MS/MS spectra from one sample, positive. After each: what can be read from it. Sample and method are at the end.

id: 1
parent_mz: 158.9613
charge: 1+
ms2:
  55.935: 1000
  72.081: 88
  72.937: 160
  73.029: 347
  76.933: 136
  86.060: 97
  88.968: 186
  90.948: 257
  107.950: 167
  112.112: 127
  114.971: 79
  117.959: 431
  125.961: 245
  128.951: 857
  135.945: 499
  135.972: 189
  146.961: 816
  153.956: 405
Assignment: Likely inorganic or metal-containing ion. (p = 0.80). Retention 302 s.

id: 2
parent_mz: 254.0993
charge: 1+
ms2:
  55.055: 48  # C4H7+ (C6H10NNaO5 lost)
  57.070: 116  # C4H9+ (C6H8NNaO5 lost)
  69.070: 89  # C5H9+ (C5H8NNaO5 lost)
  71.086: 70  # C5H11+ (C5H6NNaO5 lost)
  81.071: 71  # C6H9+ (C4H8NNaO5 lost)
  83.086: 87  # C6H11+ (C4H6NNaO5 lost)
  87.044: 685  # C4H7O2+ (C6H10NNaO3 lost)
  95.086: 78  # C7H11+ (C3H6NNaO5 lost)
  97.102: 70
  101.061: 73
  107.087: 48
  109.102: 73
  121.103: 56
  149.134: 52
  172.097: 1000  # C8H14NO3+ (C2H3NaO2 lost)
  173.100: 104
  186.115: 98
  195.141: 98
Assignment: [M+Na]+ of C10H17NO5; best candidate, uncertain: 2-[acetyl(2-acetyloxyethyl)amino]ethyl acetate, CC(=O)OCCN(CCOC(C)=O)C(C)=O. (p = 0.60). Retention 303 s.
Possible structures for C10H17NO5 [M+Na]+ (probability): 2-[acetyl(2-acetyloxyethyl)amino]ethyl acetate, CC(=O)OCCN(CCOC(C)=O)C(C)=O (0.60); none of these (0.40)

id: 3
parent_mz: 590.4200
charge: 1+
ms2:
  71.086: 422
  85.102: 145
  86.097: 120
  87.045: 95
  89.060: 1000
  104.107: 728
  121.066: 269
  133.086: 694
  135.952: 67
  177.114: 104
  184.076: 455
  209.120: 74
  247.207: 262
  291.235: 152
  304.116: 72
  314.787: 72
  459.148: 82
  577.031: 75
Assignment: No annotation. Retention 304 s.

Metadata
MS platform: Q Exactive
Study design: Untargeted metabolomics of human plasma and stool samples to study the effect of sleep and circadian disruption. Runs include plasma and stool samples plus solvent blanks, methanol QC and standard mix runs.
Run type: blank
Method: C18 RP-UHPLC, positive mode, Q Exactive
Dataset: ONR HumanStudy
Tags: Sleep
Repository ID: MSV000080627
